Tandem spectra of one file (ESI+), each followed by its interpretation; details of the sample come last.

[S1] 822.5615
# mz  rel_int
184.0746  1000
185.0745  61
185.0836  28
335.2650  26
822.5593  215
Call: Probably PC 38:6;O, C46H80NO9P, as [M+H]+. Estimated probability 0.89. RT = 2.8 min Collision energy 20.

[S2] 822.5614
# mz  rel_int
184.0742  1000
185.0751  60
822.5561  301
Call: Probably PC 38:6;O, C46H80NO9P, as [M+H]+. A better scan would help confirm this. Estimated probability 0.82. RT = 2.8 min Collision energy 20.

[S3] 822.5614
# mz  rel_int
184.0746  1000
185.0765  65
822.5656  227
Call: Probably PC 38:6;O, C46H80NO9P, as [M+H]+. Estimated probability 0.88. RT = 2.8 min Collision energy 20.

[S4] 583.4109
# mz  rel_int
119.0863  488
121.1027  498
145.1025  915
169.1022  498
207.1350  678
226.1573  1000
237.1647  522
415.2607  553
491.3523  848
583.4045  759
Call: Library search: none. Formula candidates: C35H55N2O5+ (100% of fragment height). Fragments with one fitting formula: 121.1027 C9H13+. RT = 2.8 min Collision energy 20.

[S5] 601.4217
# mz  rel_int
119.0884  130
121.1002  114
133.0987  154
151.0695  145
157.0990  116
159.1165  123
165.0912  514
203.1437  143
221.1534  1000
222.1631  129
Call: Composition C40H57O4+; not identified further. A better scan would help confirm this. Estimated probability 0.97. RT = 2.8 min Collision energy 20.
Fragment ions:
  221.1534 = C14H21O2+
  203.1437 = C14H19O+
  165.0912 = C10H13O2+
  159.1165 = C12H15+
  121.1002 = C9H13+

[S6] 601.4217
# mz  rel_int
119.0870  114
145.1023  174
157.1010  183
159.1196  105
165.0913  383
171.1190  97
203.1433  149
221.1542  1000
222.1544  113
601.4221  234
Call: Best ion formula, uncertain: C40H57O4+. Estimated probability 0.79. RT = 2.8 min Collision energy 20.
Fragment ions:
  601.4221 = precursor
  221.1542 = C14H21O2+
  203.1433 = C14H19O+
  165.0913 = C10H13O2+
  157.1010 = C12H13+
  145.1023 = C11H13+
  119.0870 = C9H11+

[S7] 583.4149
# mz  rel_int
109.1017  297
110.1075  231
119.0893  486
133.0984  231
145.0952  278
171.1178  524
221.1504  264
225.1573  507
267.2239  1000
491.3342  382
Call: Best ion formula, uncertain: C40H55O3+. A better scan would help confirm this. Much of the strong signal is not assigned to this ion. RT = 2.8 min Collision energy 20.

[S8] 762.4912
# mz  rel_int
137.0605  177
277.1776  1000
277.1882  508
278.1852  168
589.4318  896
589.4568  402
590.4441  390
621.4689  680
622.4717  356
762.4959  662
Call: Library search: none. No formula scored well. Precursor loses C2H8NO4P to 621.4689. RT = 2.8 min Collision energy 20.

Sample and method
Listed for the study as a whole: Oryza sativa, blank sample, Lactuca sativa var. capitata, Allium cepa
Acquired on: Waters Xevo G2 Q-Tof
Sample metadata: growth med: soil (promix and vermiculite); tissue: leaf, stem; cultivar: Syakitto
Dataset: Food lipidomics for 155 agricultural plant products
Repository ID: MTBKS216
